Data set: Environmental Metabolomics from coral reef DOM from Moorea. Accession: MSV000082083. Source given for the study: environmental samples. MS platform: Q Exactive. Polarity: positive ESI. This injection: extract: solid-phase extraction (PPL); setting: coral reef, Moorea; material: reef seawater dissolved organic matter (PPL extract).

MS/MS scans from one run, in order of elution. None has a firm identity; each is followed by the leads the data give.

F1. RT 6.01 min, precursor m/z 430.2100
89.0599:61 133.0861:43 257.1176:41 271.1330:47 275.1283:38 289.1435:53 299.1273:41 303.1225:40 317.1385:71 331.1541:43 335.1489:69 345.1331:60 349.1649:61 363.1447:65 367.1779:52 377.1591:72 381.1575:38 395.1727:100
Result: Precursor loses H2O + NH3 to 395.1727. By mass alone: 133.0861 C6H13O3+, 89.0599 C4H9O2+. Commonly read as 133.0861 (polyethylene glycol unit), 89.0599 (polyethylene glycol unit), though other structures fit.

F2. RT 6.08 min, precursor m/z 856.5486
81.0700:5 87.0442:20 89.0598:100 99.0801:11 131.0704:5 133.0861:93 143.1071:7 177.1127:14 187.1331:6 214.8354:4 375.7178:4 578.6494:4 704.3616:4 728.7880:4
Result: Ion formula probably C38H82NO19+. Class: Organooxygen compounds. Confidence 0.66.
Possible structures for C38H78O19 [M+NH4]+ (probability): 0.08 CCC(CO)(COCCOCCOCCOCCOCCOCCOCCOCCO)COCCOCCOCCOCCOCCOCCOCCOCCO (in silico); 0.04 OCCOCCOCCOCCOCCOCCOCCOCCOCCCCOCCOCCOCCOCCOCCOCCOCCOCCOCCO; 0.88 other

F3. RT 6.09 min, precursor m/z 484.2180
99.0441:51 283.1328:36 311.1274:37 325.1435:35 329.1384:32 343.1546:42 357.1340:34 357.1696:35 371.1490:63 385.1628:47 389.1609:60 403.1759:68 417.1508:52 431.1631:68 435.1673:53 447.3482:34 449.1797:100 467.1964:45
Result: Likely formula C23H30O10 ([M+NH4]+, ion C23H34NO10+). Confidence 0.95.

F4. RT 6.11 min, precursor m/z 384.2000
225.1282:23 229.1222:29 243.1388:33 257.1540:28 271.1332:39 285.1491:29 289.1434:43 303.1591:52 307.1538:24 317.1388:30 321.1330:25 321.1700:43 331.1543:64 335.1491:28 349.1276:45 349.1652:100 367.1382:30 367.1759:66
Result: Unassigned.

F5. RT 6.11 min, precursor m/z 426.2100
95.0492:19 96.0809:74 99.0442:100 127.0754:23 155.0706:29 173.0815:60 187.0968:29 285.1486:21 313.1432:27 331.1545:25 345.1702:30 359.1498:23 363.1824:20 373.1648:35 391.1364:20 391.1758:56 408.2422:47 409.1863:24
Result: By mass alone: 173.0815 C8H13O4+, 99.0442 C5H7O2+, 96.0809 C6H10N+.

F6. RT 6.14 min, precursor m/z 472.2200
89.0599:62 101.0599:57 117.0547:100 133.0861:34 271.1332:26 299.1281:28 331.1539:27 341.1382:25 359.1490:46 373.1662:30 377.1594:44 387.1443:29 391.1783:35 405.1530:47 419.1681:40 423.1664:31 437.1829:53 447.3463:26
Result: Precursor loses H2O + NH3 to 437.1829. Likely formula C22H30O10 ([M+NH4]+, ion C22H34NO10+). Confidence 0.88.

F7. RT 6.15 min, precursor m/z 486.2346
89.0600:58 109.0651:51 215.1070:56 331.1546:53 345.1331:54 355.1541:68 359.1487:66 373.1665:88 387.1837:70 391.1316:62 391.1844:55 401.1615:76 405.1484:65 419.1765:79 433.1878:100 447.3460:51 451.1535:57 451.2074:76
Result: The ion is C23H36NO10+.

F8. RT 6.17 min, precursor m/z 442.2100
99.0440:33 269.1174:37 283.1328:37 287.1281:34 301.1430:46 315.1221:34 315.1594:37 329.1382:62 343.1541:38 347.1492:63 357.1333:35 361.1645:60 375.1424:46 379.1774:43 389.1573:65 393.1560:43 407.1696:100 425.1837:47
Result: Precursor loses NH3 to 425.1837. By mass alone: 99.0440 C5H7O2+.

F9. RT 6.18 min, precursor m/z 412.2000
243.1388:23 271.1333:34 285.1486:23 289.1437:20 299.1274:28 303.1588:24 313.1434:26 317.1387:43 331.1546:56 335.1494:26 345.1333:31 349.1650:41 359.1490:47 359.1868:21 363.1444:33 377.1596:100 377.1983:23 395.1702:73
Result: Unknown.

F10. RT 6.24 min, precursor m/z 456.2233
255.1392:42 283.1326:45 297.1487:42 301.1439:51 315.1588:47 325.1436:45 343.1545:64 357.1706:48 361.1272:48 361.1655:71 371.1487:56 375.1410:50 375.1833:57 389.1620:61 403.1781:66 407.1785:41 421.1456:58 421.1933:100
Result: The ion is C22H34NO9+. A better scan would help confirm this.

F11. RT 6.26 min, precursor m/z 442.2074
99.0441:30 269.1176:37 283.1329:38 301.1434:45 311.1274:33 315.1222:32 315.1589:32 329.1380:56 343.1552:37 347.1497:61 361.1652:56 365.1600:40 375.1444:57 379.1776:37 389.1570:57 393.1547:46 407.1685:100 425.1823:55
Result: Likely formula C21H28O9 ([M+NH4]+, ion C21H32NO9+). Confidence 0.95.

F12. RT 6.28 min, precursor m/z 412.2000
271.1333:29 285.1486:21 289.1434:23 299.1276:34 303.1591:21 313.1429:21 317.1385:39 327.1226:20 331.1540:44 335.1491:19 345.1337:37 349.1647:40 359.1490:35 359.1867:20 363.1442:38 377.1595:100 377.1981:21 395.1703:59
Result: Not annotated.

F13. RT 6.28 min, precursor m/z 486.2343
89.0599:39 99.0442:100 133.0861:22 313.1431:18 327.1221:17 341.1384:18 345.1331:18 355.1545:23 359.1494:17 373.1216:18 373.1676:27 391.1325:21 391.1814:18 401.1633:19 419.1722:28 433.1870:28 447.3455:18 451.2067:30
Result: Fragment formulas: 433.1870 C23H29O8+, 355.1545 C21H23O5+, 99.0442 C5H7O2+, 89.0599 C4H9O2+. Likely formula C23H32O10 ([M+NH4]+, ion C23H36NO10+). Confidence 0.82.

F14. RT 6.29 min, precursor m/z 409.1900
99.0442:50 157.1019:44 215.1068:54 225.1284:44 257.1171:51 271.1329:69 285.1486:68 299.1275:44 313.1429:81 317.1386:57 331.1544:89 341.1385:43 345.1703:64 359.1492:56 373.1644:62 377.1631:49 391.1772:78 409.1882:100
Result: Probably not a sample metabolite as such: calcium adduct ion, CaC17H36NO5Cl+. Confidence 0.80.

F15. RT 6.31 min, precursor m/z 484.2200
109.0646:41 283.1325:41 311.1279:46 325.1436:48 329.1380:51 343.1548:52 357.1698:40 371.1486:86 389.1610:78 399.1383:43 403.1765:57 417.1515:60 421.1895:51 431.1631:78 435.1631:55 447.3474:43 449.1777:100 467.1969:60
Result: Likely formula C23H30O10 ([M+NH4]+, ion C23H34NO10+). Confidence 0.95.

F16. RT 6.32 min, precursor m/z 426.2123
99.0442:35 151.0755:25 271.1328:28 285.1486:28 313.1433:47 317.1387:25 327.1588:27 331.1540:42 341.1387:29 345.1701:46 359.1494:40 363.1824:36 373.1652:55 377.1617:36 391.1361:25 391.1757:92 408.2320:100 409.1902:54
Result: Precursor loses H2O + NH3 to 391.1757. Likely formula C21H28O8 ([M+NH4]+, ion C21H32NO8+). Confidence 0.97.

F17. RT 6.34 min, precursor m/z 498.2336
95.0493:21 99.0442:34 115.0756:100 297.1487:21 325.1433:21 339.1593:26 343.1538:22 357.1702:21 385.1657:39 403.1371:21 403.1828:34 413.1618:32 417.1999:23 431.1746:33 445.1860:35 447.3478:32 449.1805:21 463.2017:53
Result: The ion is C24H36NO10+. A better scan would help confirm this. Confidence 0.97.

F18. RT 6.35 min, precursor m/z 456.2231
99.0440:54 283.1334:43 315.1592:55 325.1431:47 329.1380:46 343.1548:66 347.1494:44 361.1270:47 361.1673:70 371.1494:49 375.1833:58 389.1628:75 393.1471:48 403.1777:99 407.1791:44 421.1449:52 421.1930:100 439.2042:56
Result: Assigned ions: 343.1548 C20H23O5+, 315.1592 C19H23O4+. The ion is C22H34NO9+.

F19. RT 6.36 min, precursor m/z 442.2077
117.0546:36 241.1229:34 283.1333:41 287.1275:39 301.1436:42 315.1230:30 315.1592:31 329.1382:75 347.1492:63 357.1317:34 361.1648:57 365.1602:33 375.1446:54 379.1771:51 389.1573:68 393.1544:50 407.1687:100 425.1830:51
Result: Fragment formulas: 375.1446 C20H23O7+, 361.1648 C20H25O6+, 347.1492 C19H23O6+, 329.1382 C19H21O5+. Likely formula C21H28O9 ([M+NH4]+, ion C21H32NO9+). Confidence 0.96.

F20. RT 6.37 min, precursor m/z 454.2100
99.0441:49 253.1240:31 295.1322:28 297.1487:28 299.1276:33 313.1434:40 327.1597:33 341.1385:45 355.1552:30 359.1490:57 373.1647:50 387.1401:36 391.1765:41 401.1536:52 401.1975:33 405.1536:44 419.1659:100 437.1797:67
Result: By mass alone: 99.0441 C5H7O2+.

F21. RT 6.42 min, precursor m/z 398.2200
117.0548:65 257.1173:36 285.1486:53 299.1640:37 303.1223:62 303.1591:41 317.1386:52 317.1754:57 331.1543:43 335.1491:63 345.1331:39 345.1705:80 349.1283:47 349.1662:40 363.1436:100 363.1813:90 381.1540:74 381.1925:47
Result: Precursor loses NH3 to 381.1925. By mass alone: 117.0548 C5H9O3+.

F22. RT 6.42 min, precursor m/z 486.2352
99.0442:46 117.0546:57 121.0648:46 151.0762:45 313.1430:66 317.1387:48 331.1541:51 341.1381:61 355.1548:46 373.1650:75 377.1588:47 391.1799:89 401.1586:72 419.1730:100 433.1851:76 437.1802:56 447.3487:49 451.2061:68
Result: Likely formula C23H32O10 ([M+NH4]+, ion C23H36NO10+). Confidence 0.89.

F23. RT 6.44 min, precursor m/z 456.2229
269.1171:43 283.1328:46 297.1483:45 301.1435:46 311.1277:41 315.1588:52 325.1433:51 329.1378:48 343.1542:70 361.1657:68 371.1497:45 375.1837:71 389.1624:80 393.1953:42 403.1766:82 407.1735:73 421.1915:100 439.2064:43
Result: The ion is C22H34NO9+. A better scan would help confirm this.

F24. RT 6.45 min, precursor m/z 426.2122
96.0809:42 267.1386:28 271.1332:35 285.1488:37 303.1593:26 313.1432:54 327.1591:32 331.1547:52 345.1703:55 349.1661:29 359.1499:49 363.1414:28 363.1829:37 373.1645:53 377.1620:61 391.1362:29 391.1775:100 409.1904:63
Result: The ion is C21H32NO8+. Confidence 1.00.

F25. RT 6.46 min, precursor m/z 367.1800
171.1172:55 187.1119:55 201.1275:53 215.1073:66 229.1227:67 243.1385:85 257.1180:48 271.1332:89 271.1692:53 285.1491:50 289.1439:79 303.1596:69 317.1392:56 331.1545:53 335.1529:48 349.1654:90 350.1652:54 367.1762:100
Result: Probably not a sample metabolite as such: calcium adduct ion, CaC18H31O5+. Confidence 0.52.
